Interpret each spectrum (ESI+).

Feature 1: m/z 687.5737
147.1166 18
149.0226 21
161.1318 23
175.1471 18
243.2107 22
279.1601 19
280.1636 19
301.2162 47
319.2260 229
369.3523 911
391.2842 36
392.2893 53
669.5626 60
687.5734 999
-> C47H75O3+; most likely C47H74O3 as [M+H]+. No structure assigned. Class: Steroids and steroid derivatives. A better scan would help confirm this. Confidence 0.83. RT = 514 s.
Assigned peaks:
301.2162 C20H29O2+
319.2260 C20H31O3+
369.3523 C27H45+
669.5626 C47H73O2+ (loss of H2O)
687.5734 C47H75O3+ precursor

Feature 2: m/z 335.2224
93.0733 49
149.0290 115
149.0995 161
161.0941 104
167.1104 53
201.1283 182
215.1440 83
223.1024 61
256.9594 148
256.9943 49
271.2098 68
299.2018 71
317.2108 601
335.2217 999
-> C20H31O4+; most likely C20H30O4 as [M+H]+. No structure assigned. Confidence 0.80. RT = 529 s.
Assigned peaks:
201.1283 C14H17O+
215.1440 C15H19O+
299.2018 C20H27O2+ (loss of 2 H2O)
317.2108 C20H29O3+ (loss of H2O)
335.2217 C20H31O4+ precursor

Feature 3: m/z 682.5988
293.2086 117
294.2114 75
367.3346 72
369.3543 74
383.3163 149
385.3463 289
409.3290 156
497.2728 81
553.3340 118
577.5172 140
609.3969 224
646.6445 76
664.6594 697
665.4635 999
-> Ion formula C41H80NO6+; adduct and structure open. RT = 539 s

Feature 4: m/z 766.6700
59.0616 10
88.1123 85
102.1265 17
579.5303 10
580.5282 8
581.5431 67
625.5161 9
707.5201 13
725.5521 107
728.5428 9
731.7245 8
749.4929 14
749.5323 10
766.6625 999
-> Small ions: 102.1265 C6H16N+, 88.1123 C5H14N+. RT = 534 s

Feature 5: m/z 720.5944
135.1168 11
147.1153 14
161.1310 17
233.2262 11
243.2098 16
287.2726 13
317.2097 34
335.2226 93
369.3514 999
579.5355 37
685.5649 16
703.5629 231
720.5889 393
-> [M+NH4]+ of C47H74O4; best candidate, uncertain: CCCCCC(O)C=CC1C(=O)C=CC1CC=CCCCC(=O)OC1CCC2(C)C(=CCC3C2CCC2(C)C(C(C)CCCC(C)C)CCC32)C1. Class: Steroids and steroid derivatives. Confidence 0.62. RT = 533 s.
Candidates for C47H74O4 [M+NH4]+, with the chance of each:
CCCCCC(O)C=CC1C(=O)C=CC1CC=CCCCC(=O)OC1CCC2(C)C(=CCC3C2CCC2(C)C(C(C)CCCC(C)C)CCC32)C1 (0.62)
other (0.38)
Assigned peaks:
335.2226 C20H31O4+
369.3514 C27H45+
703.5629 C47H75O4+ (loss of NH3)
720.5889 C47H78NO4+ precursor

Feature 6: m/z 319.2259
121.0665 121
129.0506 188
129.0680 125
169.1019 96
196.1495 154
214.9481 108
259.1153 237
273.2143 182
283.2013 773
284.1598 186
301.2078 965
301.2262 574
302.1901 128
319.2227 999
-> Unassigned. RT = 529 s

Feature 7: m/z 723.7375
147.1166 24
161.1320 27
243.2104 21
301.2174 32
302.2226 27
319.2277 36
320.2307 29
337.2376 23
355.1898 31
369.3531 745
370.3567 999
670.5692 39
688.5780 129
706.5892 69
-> Ranked ion formulas (unconfirmed): C51H95O+ (score 0.70, explains 52%); C46H95N2O3+ (score 0.15, explains 69%). Top candidate: [M+H]+ of C51H94O. RT = 528 s

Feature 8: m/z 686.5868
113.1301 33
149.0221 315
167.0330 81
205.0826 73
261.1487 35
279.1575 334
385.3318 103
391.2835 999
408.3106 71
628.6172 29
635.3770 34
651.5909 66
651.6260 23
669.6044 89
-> Best ion formula, uncertain: C42H81KNO3+. Another ion of the same compound would help confirm this. Confidence 0.50. RT = 514 s

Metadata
Organism: Mus musculus
Material: plasma
Treatment: high-fat diet
Time: 24 weeks of age
Strain: C57BL/6
Project: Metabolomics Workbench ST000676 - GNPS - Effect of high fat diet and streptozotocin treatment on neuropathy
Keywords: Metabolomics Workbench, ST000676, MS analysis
